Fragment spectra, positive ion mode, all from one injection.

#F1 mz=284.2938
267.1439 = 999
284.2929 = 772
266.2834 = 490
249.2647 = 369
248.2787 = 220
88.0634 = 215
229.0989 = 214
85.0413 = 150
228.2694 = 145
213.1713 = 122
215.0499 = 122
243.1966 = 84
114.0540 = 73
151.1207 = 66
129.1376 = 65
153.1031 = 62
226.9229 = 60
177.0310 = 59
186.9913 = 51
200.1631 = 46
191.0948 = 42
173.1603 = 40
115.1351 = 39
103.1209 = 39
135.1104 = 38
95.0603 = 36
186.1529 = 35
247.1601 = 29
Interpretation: Best ion formula, uncertain: C18H38NO+. Some main peaks are unassigned, so the spectrum may be mixed. RT 718 s.

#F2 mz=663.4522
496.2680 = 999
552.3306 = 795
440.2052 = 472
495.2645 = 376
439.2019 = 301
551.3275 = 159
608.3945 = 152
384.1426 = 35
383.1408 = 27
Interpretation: Composition C42H64O4P+; not identified further. Some main peaks are unassigned, so the spectrum may be mixed. RT 720 s.

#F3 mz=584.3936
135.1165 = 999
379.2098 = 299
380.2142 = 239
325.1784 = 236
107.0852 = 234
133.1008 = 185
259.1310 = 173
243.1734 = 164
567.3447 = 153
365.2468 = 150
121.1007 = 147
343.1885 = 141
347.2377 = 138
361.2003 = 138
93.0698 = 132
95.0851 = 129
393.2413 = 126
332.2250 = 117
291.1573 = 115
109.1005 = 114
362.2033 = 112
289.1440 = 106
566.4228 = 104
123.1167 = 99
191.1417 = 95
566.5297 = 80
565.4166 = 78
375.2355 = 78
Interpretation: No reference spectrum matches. No formula scored well. Small ions: 135.1165 C10H15+, 133.1008 C10H13+, 123.1167 C9H15+, 121.1007 C9H13+, 109.1005 C8H13+, 107.0852 C8H11+, 95.0851 C7H11+, 93.0698 C7H9+. RT 716 s.

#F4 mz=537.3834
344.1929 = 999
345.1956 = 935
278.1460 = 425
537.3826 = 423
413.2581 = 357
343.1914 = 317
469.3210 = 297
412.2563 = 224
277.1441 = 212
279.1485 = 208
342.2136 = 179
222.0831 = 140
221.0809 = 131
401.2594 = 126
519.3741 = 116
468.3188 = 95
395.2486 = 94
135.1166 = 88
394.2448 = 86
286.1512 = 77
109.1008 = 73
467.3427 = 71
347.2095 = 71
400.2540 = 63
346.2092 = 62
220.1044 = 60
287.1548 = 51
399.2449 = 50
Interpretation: Best ion formula, uncertain: C35H51O4+. The selected precursor is its M+2 isotope peak. RT 724 s.

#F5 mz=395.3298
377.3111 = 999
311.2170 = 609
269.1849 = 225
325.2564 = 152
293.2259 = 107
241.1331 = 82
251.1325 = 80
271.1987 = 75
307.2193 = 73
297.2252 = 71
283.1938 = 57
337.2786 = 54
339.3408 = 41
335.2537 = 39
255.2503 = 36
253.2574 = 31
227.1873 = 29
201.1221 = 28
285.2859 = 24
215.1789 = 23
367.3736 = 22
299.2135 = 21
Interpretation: Composition C28H43O+; not identified further. A better scan would help confirm this. Some main peaks are unassigned, so the spectrum may be mixed. RT 724 s.

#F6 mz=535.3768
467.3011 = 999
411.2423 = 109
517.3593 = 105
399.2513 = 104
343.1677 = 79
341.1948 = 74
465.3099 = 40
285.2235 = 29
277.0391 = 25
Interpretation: Best ion formula, uncertain: C35H51O4+. A better scan would help confirm this. Some main peaks are unassigned, so the spectrum may be mixed. RT 722 s.

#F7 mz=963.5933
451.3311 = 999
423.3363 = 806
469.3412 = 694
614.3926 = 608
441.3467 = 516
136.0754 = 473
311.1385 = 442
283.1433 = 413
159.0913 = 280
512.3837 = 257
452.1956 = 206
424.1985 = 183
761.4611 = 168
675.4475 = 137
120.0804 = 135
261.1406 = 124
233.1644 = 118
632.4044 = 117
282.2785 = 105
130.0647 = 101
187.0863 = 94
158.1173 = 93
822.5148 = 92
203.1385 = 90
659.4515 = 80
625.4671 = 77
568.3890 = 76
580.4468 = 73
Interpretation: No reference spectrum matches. No formula scored well. Small ions: 159.0913 C10H11N2+, 158.1173 C8H16NO2+, 136.0754 C8H10NO+, 130.0647 C9H8N+, 120.0804 C8H10N+. Commonly read as 159.0913 (tryptophan immonium), 136.0754 (tyrosine immonium), though other structures fit. RT 722 s.

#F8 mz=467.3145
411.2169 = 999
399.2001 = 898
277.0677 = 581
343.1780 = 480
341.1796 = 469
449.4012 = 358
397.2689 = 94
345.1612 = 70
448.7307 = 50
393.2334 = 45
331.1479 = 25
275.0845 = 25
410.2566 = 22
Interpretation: Best ion formula, uncertain: C30H43O4+. A better scan would help confirm this. Some main peaks are unassigned, so the spectrum may be mixed. RT 724 s.

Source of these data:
Source given for the study: soil microbial community
Mass spectrometer: LTQ Orbitrap Velos Pro
Study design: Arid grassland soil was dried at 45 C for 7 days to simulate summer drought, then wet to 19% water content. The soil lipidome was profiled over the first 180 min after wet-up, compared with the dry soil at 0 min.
Run details: method: LC-MS/MS positive mode, reversed-phase lipidomics; treatment: dry soil, no rewetting; time: 0 min after wet-up; material: arid grassland soil
Title: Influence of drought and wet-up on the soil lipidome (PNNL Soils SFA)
Keywords: soil lipidomics, drought, wet-up
Accession: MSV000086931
